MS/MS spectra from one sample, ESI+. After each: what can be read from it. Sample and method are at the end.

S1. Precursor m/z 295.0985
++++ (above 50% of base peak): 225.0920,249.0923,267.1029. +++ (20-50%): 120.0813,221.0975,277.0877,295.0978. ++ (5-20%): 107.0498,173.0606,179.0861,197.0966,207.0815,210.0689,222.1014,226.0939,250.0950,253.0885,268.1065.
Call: Losses from the precursor: H2O to 277.0877, CO to 267.1029, CH2O2 to 249.0923, C2H2O3 to 221.0975. Low-mass fragments fit 120.0813 C8H10N+. Commonly read as 120.0813 (phenylalanine immonium), though other structures fit. Formula: undetermined. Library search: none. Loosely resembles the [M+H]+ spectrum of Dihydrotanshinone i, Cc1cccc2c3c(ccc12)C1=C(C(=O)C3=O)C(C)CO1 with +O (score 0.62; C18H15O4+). Observed at 3.8 min.

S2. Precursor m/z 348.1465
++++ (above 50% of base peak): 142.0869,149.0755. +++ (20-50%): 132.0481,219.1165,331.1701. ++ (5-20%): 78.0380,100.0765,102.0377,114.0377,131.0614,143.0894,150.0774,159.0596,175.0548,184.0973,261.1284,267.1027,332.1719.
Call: Best ion formula, uncertain: C18H22NO6+. A better scan would help confirm this. Some main peaks are unassigned, so the spectrum may be mixed. Observed at 3.9 min.

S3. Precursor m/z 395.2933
++++ (above 50% of base peak): 120.0818 [C8H10N+]. +++ (20-50%): 86.0971 [C5H12N+],342.2450 [C22H32NO2+],359.2695 [C22H35N2O2+],377.2816 [C22H37N2O3+]. ++ (5-20%): 107.0873,121.0851,151.0763 [C9H11O2+],171.1195,175.0774,183.1174 [C14H15+],215.1101,233.1650 [C14H21N2O+],234.1686 [C11H24NO4+],243.1760,253.1590,271.1693,360.2716.
Call: Best ion formula, uncertain: C22H39N2O4+. A better scan would help confirm this. Confidence 0.77. Observed at 3.9 min.

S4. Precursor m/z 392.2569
++++ (above 50% of base peak): 120.0816 [C8H10N+]. +++ (20-50%): 86.0970 [C5H12N+],233.1658 [C14H21N2O+]. ++ (5-20%): 121.0839,344.1164. + (below 5%): 87.1014,93.0711,147.1163,151.0760,234.1690,243.1779,245.1877,253.1580,271.1729,279.1707,342.2455,359.2720,377.2865.
Call: [M+H]+ of C21H33N3O4; a weak lead is Phe-Ile-Leu, CCC(C)C(NC(=O)C(N)Cc1ccccc1)C(=O)NC(CC(C)C)C(=O)O or something close to it. Likely class: Polypeptides. Confidence 0.52. Observed at 3.9 min.

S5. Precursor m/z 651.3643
++++ (above 50% of base peak): 264.1250 [C14H18NO4+],311.1776,341.1882,359.1991 [C20H27N2O4+],369.1834,387.1939. +++ (20-50%): 229.1559 [C11H21N2O3+],282.1352 [C14H20NO5+],339.1725,360.2025,377.2097 [C20H29N2O5+],405.2048 [C21H29N2O6+],452.2570,482.2683 [C20H40N3O10+],500.2791. ++ (5-20%): 212.1294 [C11H18NO3+],261.1616,597.3322 [C32H45N4O7+].
Call: C32H51N4O10+; most likely C32H50N4O10 as [M+H]+. No structure assigned. A better scan would help confirm this. Confidence 0.83. Observed at 3.9 min.
Chance of each structure for C32H50N4O10 [M+H]+: CC(C)CC(NC(=O)C(Cc1ccccc1)NCC(=O)C(O)C(O)C(O)CO)C(=O)NC(CC(C)C)C(=O)N1CCCC1C(=O)O (in silico): 14%; other: 86%

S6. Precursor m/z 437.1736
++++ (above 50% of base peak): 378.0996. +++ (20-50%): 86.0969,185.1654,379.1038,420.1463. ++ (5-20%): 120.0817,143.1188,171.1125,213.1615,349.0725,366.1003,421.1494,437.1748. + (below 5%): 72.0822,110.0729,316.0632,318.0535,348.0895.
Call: Losses from the precursor: NH3 to 420.1463, C3H9N to 378.0996. Low-mass fragments fit 120.0817 C8H10N+, 86.0969 C5H12N+. Commonly read as 86.0969 (leucine or isoleucine immonium), though other structures fit. Formula candidates: C24H25N2O6+ 0.18. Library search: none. Observed at 3.9 min.

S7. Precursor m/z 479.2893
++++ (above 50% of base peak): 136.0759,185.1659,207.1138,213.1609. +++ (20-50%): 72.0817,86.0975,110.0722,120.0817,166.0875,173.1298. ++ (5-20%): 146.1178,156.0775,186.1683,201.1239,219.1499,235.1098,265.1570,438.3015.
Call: Low-mass fragments fit 120.0817 C8H10N+, 86.0975 C5H12N+, 72.0817 C4H10N+. Commonly read as 120.0817 (phenylalanine immonium), 86.0975 (leucine or isoleucine immonium), though other structures fit. Formula candidates: C29H39N2O4+ 0.09. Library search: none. Observed at 3.9 min.

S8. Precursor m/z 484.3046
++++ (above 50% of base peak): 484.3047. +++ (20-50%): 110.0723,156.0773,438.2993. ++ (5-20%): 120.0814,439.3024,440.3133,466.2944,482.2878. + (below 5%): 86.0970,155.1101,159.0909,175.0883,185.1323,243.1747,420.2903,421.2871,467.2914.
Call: Losses from the precursor: H2O to 466.2944, CO2 to 440.3133, CH2O2 to 438.2993, CH2O2 + H2O to 420.2903. Low-mass fragments fit 120.0814 C8H10N+, 86.0970 C5H12N+. Commonly read as 120.0814 (phenylalanine immonium), 86.0970 (leucine or isoleucine immonium), though other structures fit. Formula candidates: C24H42N3O7+ 0.17. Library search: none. Observed at 3.9 min.

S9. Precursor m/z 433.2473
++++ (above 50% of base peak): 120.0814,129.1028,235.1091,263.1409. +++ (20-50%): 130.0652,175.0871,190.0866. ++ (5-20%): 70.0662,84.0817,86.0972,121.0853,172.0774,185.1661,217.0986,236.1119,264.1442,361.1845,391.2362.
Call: Losses from the precursor: C2H2O to 391.2362. Low-mass fragments fit 130.0652 C9H8N+, 120.0814 C8H10N+, 86.0972 C5H12N+, 84.0817 C5H10N+, 70.0662 C4H8N+. Commonly read as 130.0652 (indole methylene), 120.0814 (phenylalanine immonium), 86.0972 (leucine or isoleucine immonium), though other structures fit. Formula: undetermined. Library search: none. Observed at 3.9 min.

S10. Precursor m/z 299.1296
++++ (above 50% of base peak): 107.0502 [C7H7O+ (*Cc1cccc(O)c1)],133.0652 [C9H9O+]. +++ (20-50%): 105.0708 [C8H9+],145.0665. ++ (5-20%): 91.0554 [C7H7+ benzyl/tropylium],103.0553 [C8H7+],108.0540,109.1020 [C8H13+],121.0655 [C8H9O+],123.0468,123.0808 [C8H11O+],134.0664,146.0689,147.0828,149.0620,159.0844,235.1093,263.1094.
Call: [M+H]+ of C18H18O4, probably Enterolactone, O=C1OCC(Cc2cccc(O)c2)C1Cc1cccc(O)c1. A better scan would help confirm this. Confidence 0.77. Observed at 4.0 min.
Chance of each structure for C18H18O4 [M+H]+: Enterolactone, O=C1OCC(Cc2cccc(O)c2)C1Cc1cccc(O)c1: 77%; other: 23%

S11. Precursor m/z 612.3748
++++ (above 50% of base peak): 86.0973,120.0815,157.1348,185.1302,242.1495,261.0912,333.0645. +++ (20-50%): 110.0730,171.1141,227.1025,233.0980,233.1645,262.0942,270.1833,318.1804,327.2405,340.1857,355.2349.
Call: Low-mass fragments fit 157.1348 C8H17N2O+, 120.0815 C8H10N+, 86.0973 C5H12N+. Commonly read as 120.0815 (phenylalanine immonium), 86.0973 (leucine or isoleucine immonium), though other structures fit. Formula: undetermined. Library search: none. Observed at 4.0 min.

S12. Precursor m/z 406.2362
++++ (above 50% of base peak): 162.1129 [C7H16NO3+]. +++ (20-50%): 120.0814 [C8H10N+],136.0752 [C8H10NO+],169.1334 [C9H17N2O+],213.1608 [C11H21N2O2+]. ++ (5-20%): 86.0978 [C5H12N+],100.0771 [C5H10NO+],103.0390 [C4H7O3+],153.0945,163.1163,173.1336 [C13H17+],196.0809,242.0874,265.1173 [C13H17N2O4+],293.1163,313.1088,345.1240,355.1238.
Call: C21H32N3O5+; most likely C21H31N3O5 as [M+H]+. No structure assigned. A better scan would help confirm this. Confidence 0.87. Observed at 4.0 min.

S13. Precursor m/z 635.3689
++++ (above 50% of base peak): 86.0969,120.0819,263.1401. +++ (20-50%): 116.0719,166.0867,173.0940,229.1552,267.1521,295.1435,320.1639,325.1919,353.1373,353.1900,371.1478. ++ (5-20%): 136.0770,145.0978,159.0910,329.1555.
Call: Low-mass fragments fit 116.0719 C5H10NO2+, 86.0969 C5H12N+. Commonly read as 86.0969 (leucine or isoleucine immonium), though other structures fit. Formula: undetermined. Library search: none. Observed at 4.1 min.

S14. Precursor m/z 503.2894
++++ (above 50% of base peak): 213.1608 [C11H21N2O2+]. +++ (20-50%): 116.0705 [C5H10NO2+],120.0818 [C8H10N+],169.1343 [C9H17N2O+],241.1553 [C12H21N2O3+],263.1411. ++ (5-20%): 86.0981,109.1006 [C8H13+],112.1125 [C7H14N+],126.1279 [C8H16N+],129.1027 [C6H13N2O+],135.1188,136.0759 [C8H10NO+],159.0918 [C10H11N2+],197.0757 [C5H13N2O6+],197.1295 [C10H17N2O2+],214.1625,501.2781.
Call: C26H39N4O6+; most likely C26H38N4O6 as [M+H]+. No structure assigned. Confidence 0.89. Observed at 4.2 min.

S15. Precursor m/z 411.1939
++++ (above 50% of base peak): 177.0554 [C10H9O3+ feruloyl acylium]. +++ (20-50%): 145.0295 [C9H5O2+],147.0447 [C9H7O2+ coumaroyl acylium]. ++ (5-20%): 117.0337 [C8H5O+],149.0596 [C9H9O2+],178.0592,235.1455 [C13H19N2O2+ (*NCCCCNC(=O)C=Cc1ccc(O)cc1)],265.1559 [C14H21N2O3+]. + (below 5%): 119.0498 [C8H7O+ (*C=Cc1ccc(O)cc1)],146.0318,148.0493,218.1182,237.0768,409.2209.
Call: [M+H]+ of C23H26N2O5, probably COc1cc(C=CC(=O)NCCCCNC(=O)C=Cc2ccc(O)cc2)ccc1O. Likely class: Cinnamic acids and derivatives. Confidence 0.72. Observed at 4.2 min.
Chance of each structure for C23H26N2O5 [M+H]+: COc1cc(C=CC(=O)NCCCCNC(=O)C=Cc2ccc(O)cc2)ccc1O: 72%; Coumaroyl feruloylputrescine, COc1cc(C=CC(=O)N(CCCCN)C(=O)C=Cc2ccc(O)cc2)ccc1O: 4%; other: 24%

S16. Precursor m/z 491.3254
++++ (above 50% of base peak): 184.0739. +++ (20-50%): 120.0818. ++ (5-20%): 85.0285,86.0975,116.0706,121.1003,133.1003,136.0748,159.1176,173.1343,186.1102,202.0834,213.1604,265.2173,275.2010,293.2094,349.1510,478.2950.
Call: Low-mass fragments fit 159.1176 C12H15+, 120.0818 C8H10N+, 116.0706 C5H10NO2+, 86.0975 C5H12N+, 85.0285 C4H5O2+. Commonly read as 120.0818 (phenylalanine immonium), though other structures fit. Formula: undetermined. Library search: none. Observed at 4.2 min.

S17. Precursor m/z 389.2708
++++ (above 50% of base peak): 228.0486. +++ (20-50%): 353.2492 [C24H33O2+]. ++ (5-20%): 104.0691,105.0701 [C8H9+],107.0855 [C8H11+],133.1016 [C10H13+],145.1028,147.1163 [C11H15+],159.1171 [C12H15+],161.1334 [C12H17+],169.0861 [C9H13O3+],175.1486 [C13H19+],179.1070 [C11H15O2+],187.1478 [C14H19+],201.1646 [C15H21+],229.0523,253.1975 [C19H25+],283.2423 [C21H31+].
Call: Ion formula C24H37O4+; adduct and structure open. Likely class: Steroids and steroid derivatives. Confidence 0.99. Observed at 4.3 min.

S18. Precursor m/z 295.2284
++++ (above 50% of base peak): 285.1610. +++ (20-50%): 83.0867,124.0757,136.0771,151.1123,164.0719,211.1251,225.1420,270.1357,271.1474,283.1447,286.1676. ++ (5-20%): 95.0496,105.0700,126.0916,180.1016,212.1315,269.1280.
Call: Low-mass fragments fit 105.0700 C8H9+, 83.0867 C6H11+. Formula: undetermined. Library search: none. Observed at 4.3 min.

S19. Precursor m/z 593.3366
++++ (above 50% of base peak): 343.1675,344.1738 [C22H22N3O+]. ++ (5-20%): 345.1779,466.2365,468.2515,469.2583 [C28H37O6+],591.3210,593.3360 [C33H45N4O6+ precursor]. + (below 5%): 467.2429 [C28H35O6+],470.2651.
Call: C33H45N4O6+; most likely C33H44N4O6 as [M+H]+. No structure assigned. A better scan would help confirm this. Confidence 0.81. Observed at 4.3 min.
Chance of each structure for C33H44N4O6 [M+H]+: CCC1=C(C)C(=O)NC1CC1=NC(=Cc2[nH]c(CC3NC(=O)C(CC)C3C)c(C)c2CCC(=O)O)C(CCC(=O)O)=C1C (in silico): 10%; CCC=C(C)C(Cc1[nH]c(C=C2N=C(CC3NC(=O)C(C)=C3CC)C(C)=C2CCC(=O)O)c(CCC(=O)O)c1C)NC=O: 3%; other: 87%

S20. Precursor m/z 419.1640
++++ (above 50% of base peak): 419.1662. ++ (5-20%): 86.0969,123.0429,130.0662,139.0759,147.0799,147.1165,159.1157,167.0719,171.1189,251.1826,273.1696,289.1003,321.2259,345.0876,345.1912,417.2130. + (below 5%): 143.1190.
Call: Low-mass fragments fit 143.1190 C7H15N2O+, 130.0662 C9H8N+, 86.0969 C5H12N+. Commonly read as 130.0662 (indole methylene), 86.0969 (leucine or isoleucine immonium), though other structures fit. Formula: undetermined. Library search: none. Observed at 4.3 min.

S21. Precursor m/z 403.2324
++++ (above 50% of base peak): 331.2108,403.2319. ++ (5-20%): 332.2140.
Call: C18H36NaO8+; most likely C18H36O8 as [M+Na]+. No structure assigned. Confidence 0.85. Observed at 4.4 min.
Chance of each structure for C18H36O8 [M+Na]+: CC(O)COC(C)COC(C)COC(C)COC(C)COCCC(=O)O: 30%; CCC(C)COCCOCCOCCOCCOCCOCCC(=O)O: 12%; CC(O)COC(C)COC(C)COC(C)COC(C)COC(C)C(=O)O (in silico): 3%; other: 55%

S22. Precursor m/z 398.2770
++++ (above 50% of base peak): 331.2122 [C17H31O6+]. +++ (20-50%): 131.0710 [C6H11O3+]. ++ (5-20%): 103.0756 [C5H11O2+]. + (below 5%): 121.1017,125.0995,133.1010,135.0798,151.0742,157.1009,173.1337 [C13H17+],179.1052,181.0828,207.0987,209.0771,381.3047,396.2431.
Call: C18H40NO8+; most likely C18H36O8 as [M+NH4]+. No structure assigned. Another ion of the same compound would help confirm this. Confidence 0.76. Observed at 4.4 min.

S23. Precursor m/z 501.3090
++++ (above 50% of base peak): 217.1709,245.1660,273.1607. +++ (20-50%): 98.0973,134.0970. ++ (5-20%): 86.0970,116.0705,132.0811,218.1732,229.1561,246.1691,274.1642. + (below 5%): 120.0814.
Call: Low-mass fragments fit 134.0970 C9H12N+, 132.0811 C9H10N+, 116.0705 C5H10NO2+, 98.0973 C6H12N+, 86.0970 C5H12N+. Formula: undetermined. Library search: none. Observed at 4.5 min.

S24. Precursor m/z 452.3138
++++ (above 50% of base peak): 452.3140 [C24H42N3O5+ precursor]. +++ (20-50%): 110.0724,156.0775 [C6H10N3O2+],406.3093 [C23H40N3O3+]. ++ (5-20%): 107.0854 [C8H11+],111.0790,133.1010 [C10H13+],135.1159 [C10H15+],137.0624,142.9403,145.0990,159.1180 [C12H15+],231.0483,253.1980,352.1920,407.3102,450.3022. + (below 5%): 95.0862 [C7H11+].
Call: C24H42N3O5+; most likely C24H41N3O5 as [M+H]+. No structure assigned. A better scan would help confirm this. Confidence 0.73. Observed at 4.5 min.

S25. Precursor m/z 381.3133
++++ (above 50% of base peak): 346.2762 [C22H36NO2+],363.3035 [C22H39N2O2+]. +++ (20-50%): 72.0816 [C4H10N+],81.0709 [C6H9+],93.0707 [C7H9+],95.0852 [C7H11+],109.1016 [C8H13+],119.0854 [C9H11+],131.0864 [C10H11+],145.1022 [C11H13+],149.1342,159.1185,178.1225 [C11H16NO+],187.1128 [C13H15O+],229.1975,247.2064 [C17H27O+],257.1917,328.2645 [C22H34NO+].
Call: Best ion formula, uncertain: C22H41N2O3+. Confidence 0.69. Observed at 4.5 min.

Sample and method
Organism or sample type: Mus musculus
Instrument: maXis
Preparation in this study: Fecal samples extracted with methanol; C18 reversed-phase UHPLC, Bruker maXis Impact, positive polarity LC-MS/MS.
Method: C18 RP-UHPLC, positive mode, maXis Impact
Extract: methanol
Material: feces
Dataset: SEED Mouse Fecal
MassIVE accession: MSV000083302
